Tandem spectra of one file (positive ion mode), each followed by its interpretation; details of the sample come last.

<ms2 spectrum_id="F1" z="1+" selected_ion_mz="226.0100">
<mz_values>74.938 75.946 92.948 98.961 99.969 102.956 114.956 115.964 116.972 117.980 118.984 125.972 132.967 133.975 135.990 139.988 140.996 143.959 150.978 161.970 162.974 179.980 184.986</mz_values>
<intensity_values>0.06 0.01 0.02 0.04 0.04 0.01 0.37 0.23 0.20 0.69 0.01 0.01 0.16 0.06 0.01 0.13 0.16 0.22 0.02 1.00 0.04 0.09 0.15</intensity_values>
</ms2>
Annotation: Reads as inorganic or metal-containing ion. Eluted at 358 s.

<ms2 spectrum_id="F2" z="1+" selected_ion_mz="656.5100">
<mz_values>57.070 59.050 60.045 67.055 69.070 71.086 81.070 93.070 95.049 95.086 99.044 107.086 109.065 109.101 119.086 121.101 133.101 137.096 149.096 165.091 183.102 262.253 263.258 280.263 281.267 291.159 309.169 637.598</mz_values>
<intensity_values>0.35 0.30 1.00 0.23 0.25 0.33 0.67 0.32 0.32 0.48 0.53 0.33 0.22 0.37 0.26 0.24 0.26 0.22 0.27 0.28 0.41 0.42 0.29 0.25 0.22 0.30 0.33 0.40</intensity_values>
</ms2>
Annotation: Likely the lipid HexCer 31:2;O2 (C37H69NO8, [M+H]+). Eluted at 360 s.
Fragment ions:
  309.169 C17H25O5+
  291.159 C17H23O4+
  280.263 C18H34NO+
  262.253 C18H32N+
  183.102 C10H15O3+
  165.091 C10H13O2+
  149.096 C10H13O+
  137.096 C9H13O+
  133.101 C10H13+
  121.101 C9H13+
  119.086 C9H11+
  109.101 C8H13+
  109.065 C7H9O+
  107.086 C8H11+
  99.044 C5H7O2+
  95.086 C7H11+
  95.049 C6H7O+
  93.070 C7H9+
  81.070 C6H9+
  71.086 C5H11+
  69.070 C5H9+
  67.055 C5H7+
  60.045 C2H6NO+
  59.050 C3H7O+
  57.070 C4H9+

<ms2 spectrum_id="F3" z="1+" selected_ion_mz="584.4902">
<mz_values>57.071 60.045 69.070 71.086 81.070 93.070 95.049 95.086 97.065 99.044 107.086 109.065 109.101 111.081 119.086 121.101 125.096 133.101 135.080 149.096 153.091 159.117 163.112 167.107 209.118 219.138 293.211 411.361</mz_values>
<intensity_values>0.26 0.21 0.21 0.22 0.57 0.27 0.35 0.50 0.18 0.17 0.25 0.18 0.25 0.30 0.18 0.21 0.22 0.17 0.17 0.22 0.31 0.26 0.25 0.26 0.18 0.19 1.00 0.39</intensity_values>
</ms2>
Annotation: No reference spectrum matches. Formula candidates: C34H66NO6+ 0.70. Assuming C34H66NO6+: fragment formulas: 293.211 C18H29O3+, 219.138 C14H19O2+, 209.118 C12H17O3+, 167.107 C10H15O2+, 163.112 C11H15O+, 159.117 C12H15+, 153.091 C9H13O2+, 149.096 C10H13O+, 135.080 C9H11O+, 133.101 C10H13+, 125.096 C8H13O+, 121.101 C9H13+, 119.086 C9H11+, 111.081 C7H11O+, 109.101 C8H13+, 109.065 C7H9O+, 107.086 C8H11+, 99.044 C5H7O2+, 97.065 C6H9O+, 95.086 C7H11+, 95.049 C6H7O+, 93.070 C7H9+, 81.070 C6H9+, 71.086 C5H11+, 69.070 C5H9+, 57.071 C4H9+. Eluted at 361 s.

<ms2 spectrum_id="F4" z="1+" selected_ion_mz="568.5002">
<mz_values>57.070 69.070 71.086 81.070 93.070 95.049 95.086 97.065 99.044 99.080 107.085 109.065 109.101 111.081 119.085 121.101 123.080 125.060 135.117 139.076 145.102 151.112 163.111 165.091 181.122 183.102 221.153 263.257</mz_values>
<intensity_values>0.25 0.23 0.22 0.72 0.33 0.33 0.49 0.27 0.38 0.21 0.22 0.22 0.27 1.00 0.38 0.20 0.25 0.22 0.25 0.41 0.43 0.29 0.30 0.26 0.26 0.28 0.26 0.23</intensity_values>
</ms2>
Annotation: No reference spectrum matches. No formula scored well. Low-mass fragments fit 145.102 C11H13+, 135.117 C10H15+, 121.101 C9H13+, 119.085 C9H11+, 109.101 C8H13+, 107.085 C8H11+, 95.086 C7H11+, 93.070 C7H9+, 81.070 C6H9+, 71.086 C5H11+, 69.070 C5H9+, 57.070 C4H9+. Eluted at 361 s.

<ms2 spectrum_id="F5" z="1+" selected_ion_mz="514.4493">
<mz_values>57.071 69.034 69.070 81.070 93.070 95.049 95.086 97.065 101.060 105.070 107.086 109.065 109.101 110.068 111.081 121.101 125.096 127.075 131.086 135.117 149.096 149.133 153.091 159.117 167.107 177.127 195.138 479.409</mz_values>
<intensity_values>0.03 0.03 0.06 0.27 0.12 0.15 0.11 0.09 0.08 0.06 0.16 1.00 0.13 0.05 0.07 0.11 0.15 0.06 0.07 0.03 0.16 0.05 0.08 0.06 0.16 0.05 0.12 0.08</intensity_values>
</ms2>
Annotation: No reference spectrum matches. Formula candidates: C30H60NO5+ 0.49. Low-mass fragments fit 159.117 C12H15+, 149.133 C11H17+, 131.086 C10H11+, 121.101 C9H13+, 109.101 C8H13+, 107.086 C8H11+, 105.070 C8H9+, 95.086 C7H11+, 93.070 C7H9+, 81.070 C6H9+, 69.070 C5H9+. Eluted at 364 s.

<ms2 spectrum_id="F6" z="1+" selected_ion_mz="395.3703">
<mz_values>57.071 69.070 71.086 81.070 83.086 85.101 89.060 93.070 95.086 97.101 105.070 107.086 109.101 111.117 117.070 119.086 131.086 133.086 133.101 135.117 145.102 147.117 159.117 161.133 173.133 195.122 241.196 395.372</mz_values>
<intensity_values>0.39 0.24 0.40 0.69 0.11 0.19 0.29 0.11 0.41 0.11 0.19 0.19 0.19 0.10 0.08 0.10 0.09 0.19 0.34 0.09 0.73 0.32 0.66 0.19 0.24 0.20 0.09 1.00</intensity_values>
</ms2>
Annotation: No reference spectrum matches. No formula scored well. Low-mass fragments fit 173.133 C13H17+, 161.133 C12H17+, 159.117 C12H15+, 147.117 C11H15+, 145.102 C11H13+, 135.117 C10H15+, 133.101 C10H13+, 131.086 C10H11+, 119.086 C9H11+, 117.070 C9H9+, 111.117 C8H15+, 109.101 C8H13+, 107.086 C8H11+, 105.070 C8H9+, 97.101 C7H13+, 95.086 C7H11+, 93.070 C7H9+, 89.060 C4H9O2+, 85.101 C6H13+, 83.086 C6H11+, 81.070 C6H9+, 71.086 C5H11+, 69.070 C5H9+, 57.071 C4H9+. Commonly read as 89.060 (polyethylene glycol unit), though other structures fit. Eluted at 364 s.

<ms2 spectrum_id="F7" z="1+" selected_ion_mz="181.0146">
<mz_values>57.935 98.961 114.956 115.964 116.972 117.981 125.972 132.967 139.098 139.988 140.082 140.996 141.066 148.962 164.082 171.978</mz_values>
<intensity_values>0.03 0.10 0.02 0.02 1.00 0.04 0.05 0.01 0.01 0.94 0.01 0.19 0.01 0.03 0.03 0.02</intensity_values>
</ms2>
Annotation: Reads as inorganic or metal-containing ion. Eluted at 366 s.

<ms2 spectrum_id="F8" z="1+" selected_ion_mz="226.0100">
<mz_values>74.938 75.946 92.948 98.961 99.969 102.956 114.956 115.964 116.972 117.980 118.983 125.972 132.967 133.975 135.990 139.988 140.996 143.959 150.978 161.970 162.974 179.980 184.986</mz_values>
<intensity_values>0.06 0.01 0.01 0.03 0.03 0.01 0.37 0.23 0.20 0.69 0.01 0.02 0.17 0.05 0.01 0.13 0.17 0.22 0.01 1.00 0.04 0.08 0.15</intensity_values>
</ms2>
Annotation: Reads as inorganic or metal-containing ion. Eluted at 369 s.

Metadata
Species: Homo sapiens
Instrument: Q Exactive
Time: day 4
Material: feces
Method: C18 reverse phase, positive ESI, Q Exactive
Extract: ethanol-water (9:1)
